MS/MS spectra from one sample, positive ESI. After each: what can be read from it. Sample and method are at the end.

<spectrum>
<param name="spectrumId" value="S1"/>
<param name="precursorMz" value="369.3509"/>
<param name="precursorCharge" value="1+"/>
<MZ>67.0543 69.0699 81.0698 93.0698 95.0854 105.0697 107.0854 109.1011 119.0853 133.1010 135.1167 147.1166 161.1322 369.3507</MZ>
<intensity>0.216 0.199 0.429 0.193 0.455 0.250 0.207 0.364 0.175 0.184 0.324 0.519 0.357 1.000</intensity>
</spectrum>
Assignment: Low-mass fragments fit 161.1322 C12H17+, 147.1166 C11H15+, 135.1167 C10H15+, 133.1010 C10H13+, 119.0853 C9H11+, 109.1011 C8H13+, 107.0854 C8H11+, 105.0697 C8H9+, 95.0854 C7H11+, 93.0698 C7H9+, 81.0698 C6H9+, 69.0699 C5H9+, 67.0543 C5H7+. No formula scored well. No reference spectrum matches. RT 1.8 min.

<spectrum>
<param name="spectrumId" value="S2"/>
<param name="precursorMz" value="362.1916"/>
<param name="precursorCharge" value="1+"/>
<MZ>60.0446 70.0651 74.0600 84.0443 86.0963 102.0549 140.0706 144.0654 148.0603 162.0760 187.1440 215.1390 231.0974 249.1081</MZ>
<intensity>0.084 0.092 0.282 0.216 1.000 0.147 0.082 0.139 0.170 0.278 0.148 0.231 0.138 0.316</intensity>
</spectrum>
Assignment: Tentatively Ile-Thr-Glu, CCC(C)C(N)C(=O)NC(C(=O)NC(CCC(=O)O)C(=O)O)C(C)O or a related isomer (C15H27N3O7, [M+H]+). Class: Polypeptides. RT 1.8 min.
Assigned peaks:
249.1081 = C9H17N2O6+
231.0974 = C9H15N2O5+
215.1390 = C10H19N2O3+
187.1440 = C9H19N2O2+
162.0760 = C6H12NO4+
148.0603 = C5H10NO4+
144.0654 = C6H10NO3+
140.0706 = C7H10NO2+
102.0549 = C4H8NO2+
86.0963 = C5H12N+
84.0443 = C4H6NO+
74.0600 = C3H8NO+
70.0651 = C4H8N+
60.0446 = C2H6NO+
Chance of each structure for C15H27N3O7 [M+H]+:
Ile-Thr-Glu, CCC(C)C(N)C(=O)NC(C(=O)NC(CCC(=O)O)C(=O)O)C(C)O 18%
Leu-Thr-Glu, CC(C)CC(N)C(=O)NC(C(=O)NC(CCC(=O)O)C(=O)O)C(C)O 4%
other 78%

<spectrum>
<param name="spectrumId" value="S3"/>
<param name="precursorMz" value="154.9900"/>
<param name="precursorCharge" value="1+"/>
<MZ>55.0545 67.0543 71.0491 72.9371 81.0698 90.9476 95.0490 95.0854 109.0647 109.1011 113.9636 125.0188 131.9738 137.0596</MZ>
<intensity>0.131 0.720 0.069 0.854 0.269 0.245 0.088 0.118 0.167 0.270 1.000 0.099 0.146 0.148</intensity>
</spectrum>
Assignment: Probably not a sample metabolite as such: iron adduct ion, FeC4H7N2O+. RT 1.9 min.

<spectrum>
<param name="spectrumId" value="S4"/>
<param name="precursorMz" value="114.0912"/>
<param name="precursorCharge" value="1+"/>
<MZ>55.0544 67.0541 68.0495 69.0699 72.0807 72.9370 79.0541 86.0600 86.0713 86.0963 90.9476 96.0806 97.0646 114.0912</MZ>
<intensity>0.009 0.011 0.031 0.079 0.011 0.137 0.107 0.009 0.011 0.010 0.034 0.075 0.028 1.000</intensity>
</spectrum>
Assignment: Tentatively Caprolactam, OC1=NCCCCC1 (C6H11NO, [M+H]+). RT 1.9 min.
Assigned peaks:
114.0912 = precursor
97.0646 = C6H9O+ (loss of NH3)
96.0806 = C6H10N+ (loss of H2O)
86.0963 = C5H12N+ (loss of CO)
86.0600 = C4H8NO+ (loss of C2H4)
79.0541 = C6H7+ (loss of H2O + NH3)
72.0807 = C4H10N+ (loss of C2H2O)
69.0699 = C5H9+ (loss of CH3NO)
68.0495 = C4H6N+ (loss of C2H6O)
67.0541 = C5H7+ (loss of CH5NO)
55.0544 = C4H7+ (loss of C2H5NO)
Chance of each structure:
Caprolactam, OC1=NCCCCC1 as [M+H]+ 53%
Aminocaproic acid, NCCCCCC(=O)O as [M+H-H2O]+ 4%
other 43%

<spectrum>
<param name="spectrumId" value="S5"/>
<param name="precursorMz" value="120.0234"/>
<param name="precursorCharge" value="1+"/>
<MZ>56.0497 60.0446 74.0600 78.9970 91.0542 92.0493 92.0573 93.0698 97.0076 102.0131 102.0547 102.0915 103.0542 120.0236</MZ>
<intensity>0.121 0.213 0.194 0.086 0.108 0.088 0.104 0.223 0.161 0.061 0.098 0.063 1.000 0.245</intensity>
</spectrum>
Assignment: Low-mass fragments fit 60.0446 C2H6NO+. No formula scored well. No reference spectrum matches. RT 1.8 min.

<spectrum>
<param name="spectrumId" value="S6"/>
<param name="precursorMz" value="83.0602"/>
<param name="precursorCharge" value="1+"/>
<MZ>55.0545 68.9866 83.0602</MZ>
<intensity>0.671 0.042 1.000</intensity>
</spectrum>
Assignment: Composition C4H7N2+; not identified further. A better scan would help confirm this. RT 2.9 min.

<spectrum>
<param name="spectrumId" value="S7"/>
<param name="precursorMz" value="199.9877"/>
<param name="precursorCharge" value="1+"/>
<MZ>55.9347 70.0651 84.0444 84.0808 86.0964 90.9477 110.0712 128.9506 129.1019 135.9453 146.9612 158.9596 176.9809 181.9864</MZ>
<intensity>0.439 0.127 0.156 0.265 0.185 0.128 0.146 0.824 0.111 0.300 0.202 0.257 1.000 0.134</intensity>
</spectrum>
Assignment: Probably not a sample metabolite as such: iron adduct ion, FeC5H8N2O3+. RT 1.8 min.

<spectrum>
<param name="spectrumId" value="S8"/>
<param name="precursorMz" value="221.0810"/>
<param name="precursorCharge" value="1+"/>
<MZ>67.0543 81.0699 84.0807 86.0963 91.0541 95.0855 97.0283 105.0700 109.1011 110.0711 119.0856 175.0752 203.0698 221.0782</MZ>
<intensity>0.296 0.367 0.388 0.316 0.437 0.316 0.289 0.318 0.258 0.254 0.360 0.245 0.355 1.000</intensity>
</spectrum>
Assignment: Precursor loses H2O to 203.0698, CH2O2 to 175.0752. Low-mass fragments fit 119.0856 C9H11+, 110.0711 C5H8N3+, 105.0700 C8H9+, 97.0283 C5H5O2+, 95.0855 C7H11+, 91.0541 C7H7+, 86.0963 C5H12N+, 84.0807 C5H10N+, 81.0699 C6H9+, 67.0543 C5H7+. No formula scored well. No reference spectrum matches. RT 1.8 min.

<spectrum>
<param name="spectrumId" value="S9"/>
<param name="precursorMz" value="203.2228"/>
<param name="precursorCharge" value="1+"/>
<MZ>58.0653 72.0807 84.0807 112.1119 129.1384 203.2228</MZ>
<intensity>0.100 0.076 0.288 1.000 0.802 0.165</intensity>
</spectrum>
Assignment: Composition C10H27N4+; not identified further. RT 2.0 min.
Assigned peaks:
203.2228 = precursor
129.1384 = C7H17N2+ (loss of C3H10N2)
84.0807 = C5H10N+
72.0807 = C4H10N+
58.0653 = C3H8N+

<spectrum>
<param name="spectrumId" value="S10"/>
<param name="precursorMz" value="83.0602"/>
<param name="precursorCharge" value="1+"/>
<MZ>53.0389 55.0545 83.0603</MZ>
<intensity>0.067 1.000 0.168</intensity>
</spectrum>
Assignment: Ion C4H7N2+, likely [M+H]+ of C4H6N2; structure open. RT 2.5 min.

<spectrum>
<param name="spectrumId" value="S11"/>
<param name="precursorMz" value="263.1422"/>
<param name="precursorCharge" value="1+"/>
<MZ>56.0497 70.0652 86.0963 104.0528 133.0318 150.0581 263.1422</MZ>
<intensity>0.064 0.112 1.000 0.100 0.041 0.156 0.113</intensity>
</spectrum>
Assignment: Ion C11H23N2O3S+, likely [M+H]+ of C11H22N2O3S; structure open. Class: Carboxylic acids and derivatives. RT 1.8 min.
Assigned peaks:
263.1422 = precursor
150.0581 = C5H12NO2S+
133.0318 = C5H9O2S+
104.0528 = C4H10NS+
86.0963 = C5H12N+
70.0652 = C4H8N+
56.0497 = C3H6N+
Chance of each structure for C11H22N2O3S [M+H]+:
Leu-met, CSCCC(NC(=O)C(N)CC(C)C)C(=O)O 17%
H-Ile-Met-OH, CCC(C)C(N)C(=O)NC(CCSC)C(=O)O 7%
other 76%

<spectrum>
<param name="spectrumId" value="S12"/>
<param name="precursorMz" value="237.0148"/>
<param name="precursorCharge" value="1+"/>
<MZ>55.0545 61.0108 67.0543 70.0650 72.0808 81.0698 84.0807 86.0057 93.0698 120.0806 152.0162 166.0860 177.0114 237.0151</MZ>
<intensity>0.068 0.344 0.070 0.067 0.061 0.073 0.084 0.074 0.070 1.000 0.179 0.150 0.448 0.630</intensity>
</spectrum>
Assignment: Composition C10H9N2OS2+; not identified further. RT 1.9 min.

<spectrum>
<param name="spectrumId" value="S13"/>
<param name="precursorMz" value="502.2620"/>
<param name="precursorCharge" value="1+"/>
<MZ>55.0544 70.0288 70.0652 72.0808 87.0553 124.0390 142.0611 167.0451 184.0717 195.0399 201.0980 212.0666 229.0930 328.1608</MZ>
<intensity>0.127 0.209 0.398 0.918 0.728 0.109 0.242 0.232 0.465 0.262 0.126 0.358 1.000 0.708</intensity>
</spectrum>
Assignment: Low-mass fragments fit 142.0611 C5H8N3O2+, 124.0390 C6H6NO2+, 87.0553 C3H7N2O+, 72.0808 C4H10N+, 70.0652 C4H8N+, 70.0288 C3H4NO+, 55.0544 C4H7+. No formula scored well. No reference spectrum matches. RT 1.8 min.

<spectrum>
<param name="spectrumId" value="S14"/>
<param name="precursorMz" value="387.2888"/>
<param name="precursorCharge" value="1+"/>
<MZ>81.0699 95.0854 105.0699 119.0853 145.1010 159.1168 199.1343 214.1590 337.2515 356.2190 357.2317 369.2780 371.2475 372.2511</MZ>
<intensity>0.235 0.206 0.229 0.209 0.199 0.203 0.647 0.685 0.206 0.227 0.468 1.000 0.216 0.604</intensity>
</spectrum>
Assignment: Precursor loses H2O to 369.2780. Low-mass fragments fit 159.1168 C12H15+, 145.1010 C11H13+, 119.0853 C9H11+, 105.0699 C8H9+, 95.0854 C7H11+, 81.0699 C6H9+. No formula scored well. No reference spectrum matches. RT 3.2 min.

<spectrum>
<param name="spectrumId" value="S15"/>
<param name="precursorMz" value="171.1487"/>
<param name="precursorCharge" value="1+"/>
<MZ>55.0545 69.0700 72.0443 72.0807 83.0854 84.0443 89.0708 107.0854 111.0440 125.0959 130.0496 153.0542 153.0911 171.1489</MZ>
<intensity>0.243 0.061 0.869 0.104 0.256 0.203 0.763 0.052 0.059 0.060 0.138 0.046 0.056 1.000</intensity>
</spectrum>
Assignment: Ion C9H19N2O+, likely [M+H]+ of C9H18N2O; structure open. RT 2.5 min.
Assigned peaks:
171.1489 = precursor
125.0959 = C8H13O+ (loss of CH6N2)
107.0854 = C8H11+ (loss of CH8N2O)
89.0708 = C3H9N2O+ (loss of C6H10)
84.0443 = C4H6NO+ (loss of C5H13N)
83.0854 = C6H11+ (loss of C3H8N2O)
72.0807 = C4H10N+ (loss of C5H9NO)
72.0443 = C3H6NO+ (loss of C6H13N)
69.0700 = C5H9+
55.0545 = C4H7+
Chance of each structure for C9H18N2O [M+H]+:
3-Cyclohexyl-1,1-dimethylurea, CN(C)C(=O)NC1CCCCC1 26%
other 74%

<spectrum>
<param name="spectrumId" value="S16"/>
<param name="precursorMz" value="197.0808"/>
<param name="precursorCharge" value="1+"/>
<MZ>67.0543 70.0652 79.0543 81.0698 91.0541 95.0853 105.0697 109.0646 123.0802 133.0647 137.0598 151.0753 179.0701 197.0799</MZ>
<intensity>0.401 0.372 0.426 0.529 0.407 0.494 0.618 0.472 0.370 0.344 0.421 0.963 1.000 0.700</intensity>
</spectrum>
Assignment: Precursor loses H2O to 179.0701, CH2O2 to 151.0753, C2H4O2 to 137.0598, C2H2O3 to 123.0802. Low-mass fragments fit 137.0598 C8H9O2+, 123.0802 C8H11O+, 109.0646 C7H9O+, 105.0697 C8H9+, 95.0853 C7H11+, 91.0541 C7H7+, 81.0698 C6H9+, 79.0543 C6H7+, 67.0543 C5H7+. No formula scored well. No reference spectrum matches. RT 1.8 min.

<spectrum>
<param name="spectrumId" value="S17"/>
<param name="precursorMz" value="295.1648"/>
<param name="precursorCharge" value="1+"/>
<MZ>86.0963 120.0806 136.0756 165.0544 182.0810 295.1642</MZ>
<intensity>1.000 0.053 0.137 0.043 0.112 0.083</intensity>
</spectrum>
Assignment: Tentatively H-Leu-Tyr-OH, CC(C)CC(N)C(=O)NC(Cc1ccc(O)cc1)C(=O)O or a related isomer (C15H22N2O4, [M+H]+). RT 1.9 min.
Assigned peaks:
295.1642 = precursor
182.0810 = C9H12NO3+
165.0544 = C9H9O3+
136.0756 = C8H10NO+
120.0806 = C8H10N+
86.0963 = C5H12N+
Chance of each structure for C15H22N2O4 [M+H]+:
H-Leu-Tyr-OH, CC(C)CC(N)C(=O)NC(Cc1ccc(O)cc1)C(=O)O 64%
Ile-Tyr, CCC(C)C(N)C(=O)NC(Cc1ccc(O)cc1)C(=O)O 11%
other 25%

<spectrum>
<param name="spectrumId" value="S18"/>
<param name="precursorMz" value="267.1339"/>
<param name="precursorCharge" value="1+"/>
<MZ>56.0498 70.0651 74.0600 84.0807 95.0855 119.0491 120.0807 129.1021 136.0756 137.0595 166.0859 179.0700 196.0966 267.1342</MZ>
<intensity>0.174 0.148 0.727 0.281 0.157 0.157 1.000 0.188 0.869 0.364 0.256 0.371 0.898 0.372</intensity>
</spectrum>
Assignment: Tentatively H-Thr-Phe-OH, CC(O)C(N)C(=O)NC(Cc1ccccc1)C(=O)O or a related isomer (C13H18N2O4, [M+H]+). RT 1.8 min.
Assigned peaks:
267.1342 = precursor
196.0966 = C10H14NO3+ (loss of C3H5NO)
179.0700 = C10H11O3+ (loss of C3H8N2O)
166.0859 = C9H12NO2+
137.0595 = C8H9O2+
136.0756 = C8H10NO+
129.1021 = C6H13N2O+
120.0807 = C8H10N+
119.0491 = C8H7O+
95.0855 = C7H11+
84.0807 = C5H10N+
74.0600 = C3H8NO+
70.0651 = C4H8N+
56.0498 = C3H6N+
Chance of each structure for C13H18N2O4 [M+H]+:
H-Thr-Phe-OH, CC(O)C(N)C(=O)NC(Cc1ccccc1)C(=O)O 21%
other 79%

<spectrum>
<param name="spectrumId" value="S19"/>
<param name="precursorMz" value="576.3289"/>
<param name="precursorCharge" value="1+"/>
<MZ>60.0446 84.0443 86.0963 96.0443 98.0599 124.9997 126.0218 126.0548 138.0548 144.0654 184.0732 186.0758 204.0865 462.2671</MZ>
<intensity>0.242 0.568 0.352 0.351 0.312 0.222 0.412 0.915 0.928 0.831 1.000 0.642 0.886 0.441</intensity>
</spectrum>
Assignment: Low-mass fragments fit 144.0654 C6H10NO3+, 138.0548 C7H8NO2+, 126.0548 C6H8NO2+, 98.0599 C5H8NO+, 96.0443 C5H6NO+, 86.0963 C5H12N+, 84.0443 C4H6NO+, 60.0446 C2H6NO+. No formula scored well. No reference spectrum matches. RT 2.7 min.

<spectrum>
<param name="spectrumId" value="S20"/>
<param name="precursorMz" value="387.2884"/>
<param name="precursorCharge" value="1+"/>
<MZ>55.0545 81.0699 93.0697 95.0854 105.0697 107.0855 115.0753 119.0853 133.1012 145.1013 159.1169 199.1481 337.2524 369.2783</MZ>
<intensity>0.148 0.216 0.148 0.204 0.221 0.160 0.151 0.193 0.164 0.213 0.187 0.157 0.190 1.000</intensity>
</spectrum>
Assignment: Likely Cholic Acid, Methyl Ester, COC(=O)CCC(C)C1CCC2C3C(O)CC4CC(O)CCC4(C)C3CC(O)C12C or a close isomer (C25H42O5, [M+H-2H2O]+). RT 3.0 min.
Assigned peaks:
369.2783 = C25H37O2+ (loss of H2O)
337.2524 = C24H33O+ (loss of CH6O2)
199.1481 = C15H19+
159.1169 = C12H15+
145.1013 = C11H13+
133.1012 = C10H13+
119.0853 = C9H11+
115.0753 = C6H11O2+
107.0855 = C8H11+
105.0697 = C8H9+
95.0854 = C7H11+
93.0697 = C7H9+
81.0699 = C6H9+
55.0545 = C4H7+
Chance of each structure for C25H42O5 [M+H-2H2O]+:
Cholic Acid, Methyl Ester, COC(=O)CCC(C)C1CCC2C3C(O)CC4CC(O)CCC4(C)C3CC(O)C12C 31%
other 69%

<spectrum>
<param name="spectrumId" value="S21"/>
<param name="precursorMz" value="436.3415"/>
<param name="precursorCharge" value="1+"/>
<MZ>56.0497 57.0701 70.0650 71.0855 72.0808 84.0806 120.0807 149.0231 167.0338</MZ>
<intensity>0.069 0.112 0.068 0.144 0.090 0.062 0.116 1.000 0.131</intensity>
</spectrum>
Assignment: Ion C26H46NO4+, likely [M+NH4]+ of C26H42O4; structure open. RT 1.8 min.
Assigned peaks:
167.0338 = C8H7O4+
149.0231 = C8H5O3+
71.0855 = C5H11+
57.0701 = C4H9+
Chance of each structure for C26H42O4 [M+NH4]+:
Dinonyl phthalate, CCCCCCCCCOC(=O)c1ccccc1C(=O)OCCCCCCCCC 11%
Octyl decyl phthalate, CCCCCCCCCCOC(=O)c1ccccc1C(=O)OCCCCCCCC 5%
1-O-heptyl 2-O-undecyl benzene-1,2-dicarboxylate, CCCCCCCCCCCOC(=O)c1ccccc1C(=O)OCCCCCCC 4%
bis(2-ethylheptyl) benzene-1,2-dicarboxylate, CCCCCC(CC)COC(=O)c1ccccc1C(=O)OCC(CC)CCCCC 3%
other 77%

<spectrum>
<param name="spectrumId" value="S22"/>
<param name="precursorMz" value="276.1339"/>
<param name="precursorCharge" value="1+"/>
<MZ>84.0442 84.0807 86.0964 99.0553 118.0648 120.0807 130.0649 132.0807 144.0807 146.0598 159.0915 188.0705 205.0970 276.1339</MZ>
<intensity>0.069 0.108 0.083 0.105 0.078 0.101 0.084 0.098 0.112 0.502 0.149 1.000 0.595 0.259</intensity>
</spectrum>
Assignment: Likely Alanyl-tryptophan, CC(N)C(=O)NC(Cc1c[nH]c2ccccc12)C(=O)O or a close isomer (C14H17N3O3, [M+H]+). Class: Carboxylic acids and derivatives. RT 1.8 min.
Assigned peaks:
276.1339 = precursor
205.0970 = C11H13N2O2+ (loss of C3H5NO)
188.0705 = C11H10NO2+ (loss of C3H8N2O)
159.0915 = C10H11N2+
146.0598 = C9H8NO+
144.0807 = C10H10N+
132.0807 = C9H10N+
130.0649 = C9H8N+
120.0807 = C8H10N+
118.0648 = C8H8N+
99.0553 = C4H7N2O+
86.0964 = C5H12N+
84.0807 = C5H10N+
84.0442 = C4H6NO+
Chance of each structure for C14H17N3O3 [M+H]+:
Alanyl-tryptophan, CC(N)C(=O)NC(Cc1c[nH]c2ccccc12)C(=O)O 72%
other 28%

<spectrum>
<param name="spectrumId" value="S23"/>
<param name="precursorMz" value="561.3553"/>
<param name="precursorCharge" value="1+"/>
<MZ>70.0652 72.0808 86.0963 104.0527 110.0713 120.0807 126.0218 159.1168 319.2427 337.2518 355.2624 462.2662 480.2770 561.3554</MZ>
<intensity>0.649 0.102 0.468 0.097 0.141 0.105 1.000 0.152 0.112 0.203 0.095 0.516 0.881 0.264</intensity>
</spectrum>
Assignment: Tentative composition C28H53N2O7S+. RT 2.4 min.
Assigned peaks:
561.3554 = precursor
480.2770 = C26H42NO5S+ (loss of C2H11NO2)
462.2662 = C26H40NO4S+ (loss of C2H13NO3)
337.2518 = C16H37N2O3S+
159.1168 = C12H15+
126.0218 = C2H8NO3S+
120.0807 = C8H10N+
104.0527 = C4H10NS+
86.0963 = C5H12N+
72.0808 = C4H10N+
70.0652 = C4H8N+

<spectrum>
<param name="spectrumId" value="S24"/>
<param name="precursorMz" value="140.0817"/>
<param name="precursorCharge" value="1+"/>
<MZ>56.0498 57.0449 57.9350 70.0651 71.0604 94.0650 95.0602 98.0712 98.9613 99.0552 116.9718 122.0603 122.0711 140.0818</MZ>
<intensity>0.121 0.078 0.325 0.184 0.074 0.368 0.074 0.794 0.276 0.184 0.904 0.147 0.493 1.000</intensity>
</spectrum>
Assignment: Ion C6H10N3O+, likely [M+H]+ of C6H9N3O; structure open. RT 3.4 min.

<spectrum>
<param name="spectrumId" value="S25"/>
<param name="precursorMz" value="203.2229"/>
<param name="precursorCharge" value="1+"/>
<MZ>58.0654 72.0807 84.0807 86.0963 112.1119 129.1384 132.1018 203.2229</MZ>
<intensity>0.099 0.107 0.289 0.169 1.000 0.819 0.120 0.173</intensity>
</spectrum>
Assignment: Composition C10H27N4+; not identified further. RT 1.8 min.
Assigned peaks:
203.2229 = precursor
129.1384 = C7H17N2+ (loss of C3H10N2)
86.0963 = C5H12N+
84.0807 = C5H10N+
72.0807 = C4H10N+
58.0654 = C3H8N+

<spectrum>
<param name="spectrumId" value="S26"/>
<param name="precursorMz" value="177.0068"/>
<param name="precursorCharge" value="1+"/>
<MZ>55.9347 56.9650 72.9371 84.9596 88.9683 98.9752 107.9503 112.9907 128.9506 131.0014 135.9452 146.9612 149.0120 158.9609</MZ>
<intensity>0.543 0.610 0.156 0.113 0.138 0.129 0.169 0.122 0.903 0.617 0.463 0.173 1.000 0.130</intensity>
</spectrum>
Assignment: Reads as inorganic or metal-containing ion. RT 1.8 min.

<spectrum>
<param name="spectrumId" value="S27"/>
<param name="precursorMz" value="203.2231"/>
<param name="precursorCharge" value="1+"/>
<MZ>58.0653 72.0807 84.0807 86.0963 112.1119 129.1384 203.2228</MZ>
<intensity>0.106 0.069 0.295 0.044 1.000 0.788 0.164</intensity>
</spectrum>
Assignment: Composition C10H27N4+; not identified further. RT 2.1 min.
Assigned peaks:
203.2228 = precursor
129.1384 = C7H17N2+ (loss of C3H10N2)
86.0963 = C5H12N+
84.0807 = C5H10N+
72.0807 = C4H10N+
58.0653 = C3H8N+

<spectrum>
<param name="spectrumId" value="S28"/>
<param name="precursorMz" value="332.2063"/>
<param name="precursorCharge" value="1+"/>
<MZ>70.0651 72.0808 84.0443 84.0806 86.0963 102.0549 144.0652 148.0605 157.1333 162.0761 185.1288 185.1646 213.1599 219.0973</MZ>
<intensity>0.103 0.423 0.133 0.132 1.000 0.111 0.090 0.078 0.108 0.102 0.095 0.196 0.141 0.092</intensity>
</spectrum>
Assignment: Tentative composition C16H30NO6+. RT 1.9 min.
Assigned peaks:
162.0761 = C6H12NO4+
148.0605 = C5H10NO4+
144.0652 = C6H10NO3+
102.0549 = C4H8NO2+
86.0963 = C5H12N+
84.0806 = C5H10N+
84.0443 = C4H6NO+
72.0808 = C4H10N+
70.0651 = C4H8N+
Chance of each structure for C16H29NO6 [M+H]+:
3-hydroxyundecanoyl glutamic acid, CCCCCCCCC(O)CC(=O)NC(CCC(=O)O)C(=O)O (in silico) 8%
3-hydroxydecanoyl L-2-aminoadipic acid, CCCCCCCC(O)CC(=O)NC(CCCC(=O)O)C(=O)O (in silico) 7%
other 85%

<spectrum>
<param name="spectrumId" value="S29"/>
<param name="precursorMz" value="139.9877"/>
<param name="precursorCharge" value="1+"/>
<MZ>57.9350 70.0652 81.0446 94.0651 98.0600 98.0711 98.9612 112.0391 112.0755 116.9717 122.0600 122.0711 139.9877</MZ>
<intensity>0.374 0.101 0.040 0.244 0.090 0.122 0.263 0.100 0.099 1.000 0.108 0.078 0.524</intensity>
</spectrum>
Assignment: No formula scored well. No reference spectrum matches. RT 3.2 min.

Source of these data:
Organism: Mus musculus
MS platform: Q Exactive
Study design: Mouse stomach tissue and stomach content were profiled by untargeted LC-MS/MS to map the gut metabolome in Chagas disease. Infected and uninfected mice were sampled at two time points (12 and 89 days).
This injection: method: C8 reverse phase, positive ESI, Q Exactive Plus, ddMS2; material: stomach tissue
Study: Mice GIMap Stomach Positive
